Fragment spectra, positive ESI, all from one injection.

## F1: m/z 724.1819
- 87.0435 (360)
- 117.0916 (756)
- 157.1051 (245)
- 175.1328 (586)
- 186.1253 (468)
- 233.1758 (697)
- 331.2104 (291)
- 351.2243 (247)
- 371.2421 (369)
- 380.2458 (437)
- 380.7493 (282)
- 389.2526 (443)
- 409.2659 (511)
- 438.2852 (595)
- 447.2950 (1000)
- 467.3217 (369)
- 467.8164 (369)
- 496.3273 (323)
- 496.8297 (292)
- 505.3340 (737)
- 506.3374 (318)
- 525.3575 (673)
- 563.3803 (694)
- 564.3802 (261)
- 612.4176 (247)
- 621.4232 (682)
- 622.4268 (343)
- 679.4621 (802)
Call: By mass alone: 117.0916 C6H13O2+, 87.0435 C4H7O2+. Observed at 627 s.

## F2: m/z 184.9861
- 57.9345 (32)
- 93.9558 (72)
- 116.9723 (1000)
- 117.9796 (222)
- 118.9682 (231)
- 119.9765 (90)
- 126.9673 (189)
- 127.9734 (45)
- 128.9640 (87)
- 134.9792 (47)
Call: Likely inorganic or metal-containing ion. Observed at 642 s.

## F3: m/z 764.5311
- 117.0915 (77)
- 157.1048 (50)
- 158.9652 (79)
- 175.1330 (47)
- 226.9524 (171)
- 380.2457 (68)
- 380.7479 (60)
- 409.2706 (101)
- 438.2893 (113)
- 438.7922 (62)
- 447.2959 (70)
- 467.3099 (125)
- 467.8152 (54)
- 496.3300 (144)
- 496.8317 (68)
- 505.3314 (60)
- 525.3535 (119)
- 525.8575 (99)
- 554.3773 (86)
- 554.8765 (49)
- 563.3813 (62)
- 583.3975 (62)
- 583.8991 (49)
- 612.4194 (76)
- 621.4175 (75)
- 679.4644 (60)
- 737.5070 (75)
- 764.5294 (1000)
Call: By mass alone: 117.0915 C6H13O2+. Observed at 720 s.

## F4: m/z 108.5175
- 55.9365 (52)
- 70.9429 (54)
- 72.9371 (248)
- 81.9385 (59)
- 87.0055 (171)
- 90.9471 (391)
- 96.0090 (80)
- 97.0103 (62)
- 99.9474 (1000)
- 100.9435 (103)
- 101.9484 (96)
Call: Likely inorganic or metal-containing ion. This scan alone may not settle the call. Observed at 750 s.

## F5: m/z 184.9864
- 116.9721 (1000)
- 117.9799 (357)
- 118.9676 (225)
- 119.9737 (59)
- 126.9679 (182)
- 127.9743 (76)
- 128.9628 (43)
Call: Likely inorganic or metal-containing ion. Observed at 707 s.

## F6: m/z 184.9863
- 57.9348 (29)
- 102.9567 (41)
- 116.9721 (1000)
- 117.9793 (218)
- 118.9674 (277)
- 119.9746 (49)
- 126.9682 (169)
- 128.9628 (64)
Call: Likely inorganic or metal-containing ion. Observed at 671 s.

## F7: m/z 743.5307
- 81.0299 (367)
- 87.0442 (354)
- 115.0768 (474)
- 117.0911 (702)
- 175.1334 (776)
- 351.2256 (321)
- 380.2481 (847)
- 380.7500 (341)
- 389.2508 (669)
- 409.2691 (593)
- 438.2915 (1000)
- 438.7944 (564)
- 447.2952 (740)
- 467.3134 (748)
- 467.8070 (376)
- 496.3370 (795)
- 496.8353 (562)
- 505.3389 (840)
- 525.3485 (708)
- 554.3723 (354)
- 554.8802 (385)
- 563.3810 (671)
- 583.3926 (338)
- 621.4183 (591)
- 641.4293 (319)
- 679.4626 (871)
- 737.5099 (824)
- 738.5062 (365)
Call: By mass alone: 87.0442 C4H7O2+. Observed at 672 s.

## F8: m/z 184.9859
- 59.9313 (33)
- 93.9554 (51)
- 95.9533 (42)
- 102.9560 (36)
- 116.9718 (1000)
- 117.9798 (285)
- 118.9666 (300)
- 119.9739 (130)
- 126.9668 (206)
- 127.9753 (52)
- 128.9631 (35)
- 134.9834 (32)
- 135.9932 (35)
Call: Likely inorganic or metal-containing ion. Observed at 636 s.

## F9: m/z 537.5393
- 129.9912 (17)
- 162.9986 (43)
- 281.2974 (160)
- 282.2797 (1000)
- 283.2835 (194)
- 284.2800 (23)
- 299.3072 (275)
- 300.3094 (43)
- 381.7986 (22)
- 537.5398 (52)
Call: Fragment formulas: 299.3072 C18H39N2O+, 282.2797 C18H36NO+, 281.2974 C18H37N2+. [M+H]+ of C34H68N2O2; a weak lead is N-[2-(hexadecanoylamino)ethyl]hexadecanamide, CCCCCCCCCCCCCCCC(=O)NCCNC(=O)CCCCCCCCCCCCCCC or something close to it. Class: Fatty Acyls. Observed at 717 s.
Ranked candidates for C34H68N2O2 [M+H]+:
- N-[2-(hexadecanoylamino)ethyl]hexadecanamide, CCCCCCCCCCCCCCCC(=O)NCCNC(=O)CCCCCCCCCCCCCCC (0.68)
- other (0.32)

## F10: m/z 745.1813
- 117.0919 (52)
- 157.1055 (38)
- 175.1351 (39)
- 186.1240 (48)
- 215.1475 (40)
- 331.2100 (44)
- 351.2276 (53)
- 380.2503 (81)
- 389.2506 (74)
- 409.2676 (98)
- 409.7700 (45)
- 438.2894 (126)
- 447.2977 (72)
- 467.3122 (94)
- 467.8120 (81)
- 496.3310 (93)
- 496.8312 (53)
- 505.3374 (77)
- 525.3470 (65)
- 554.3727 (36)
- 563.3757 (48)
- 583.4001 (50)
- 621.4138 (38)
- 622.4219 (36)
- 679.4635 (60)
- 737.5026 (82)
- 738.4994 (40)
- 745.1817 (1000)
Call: By mass alone: 117.0919 C6H13O2+. Observed at 684 s.

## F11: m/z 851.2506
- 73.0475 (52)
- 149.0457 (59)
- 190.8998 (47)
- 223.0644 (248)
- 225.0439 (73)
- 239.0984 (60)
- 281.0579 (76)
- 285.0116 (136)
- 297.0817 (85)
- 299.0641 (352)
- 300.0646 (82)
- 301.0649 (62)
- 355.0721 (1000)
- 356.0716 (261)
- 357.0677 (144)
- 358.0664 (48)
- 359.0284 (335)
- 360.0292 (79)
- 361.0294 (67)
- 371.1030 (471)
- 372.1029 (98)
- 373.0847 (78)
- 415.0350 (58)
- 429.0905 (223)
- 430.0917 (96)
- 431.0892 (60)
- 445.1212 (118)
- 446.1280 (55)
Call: Likely siloxane background ion. Observed at 649 s.

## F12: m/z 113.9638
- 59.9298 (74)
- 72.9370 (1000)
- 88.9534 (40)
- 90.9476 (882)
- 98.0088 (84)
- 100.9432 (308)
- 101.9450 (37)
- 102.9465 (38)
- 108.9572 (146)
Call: Likely inorganic or metal-containing ion. Observed at 747 s.

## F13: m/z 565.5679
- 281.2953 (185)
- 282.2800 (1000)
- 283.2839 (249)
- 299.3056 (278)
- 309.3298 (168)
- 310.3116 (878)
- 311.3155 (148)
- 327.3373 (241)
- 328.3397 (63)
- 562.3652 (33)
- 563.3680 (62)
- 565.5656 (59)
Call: Fragment formulas: 310.3116 C20H40NO+, 299.3056 C18H39N2O+, 282.2800 C18H36NO+. [M+H]+ of C36H72N2O2; probably N-[2-(hexadecanoylamino)ethyl]octadecanamide, CCCCCCCCCCCCCCCCCC(=O)NCCNC(=O)CCCCCCCCCCCCCCC or a near isomer. Class: Fatty Acyls. Observed at 643 s.
Ranked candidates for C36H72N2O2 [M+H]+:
- N-[2-(hexadecanoylamino)ethyl]octadecanamide, CCCCCCCCCCCCCCCCCC(=O)NCCNC(=O)CCCCCCCCCCCCCCC (0.73)
- other (0.27)

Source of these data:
Species: Rattus norvegicus
Mass spectrometer: impact
Study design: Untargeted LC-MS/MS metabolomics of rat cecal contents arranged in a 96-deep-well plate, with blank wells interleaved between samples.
Preparation in this study: Cecal contents weighed and extracted with added solvent in deep-well plate; C18 reversed-phase UHPLC, Bruker maXis Impact, positive mode LC-MS/MS.
Sample: method: C18 reversed-phase UHPLC, positive mode, Bruker maXis Impact; material: cecal content
Repository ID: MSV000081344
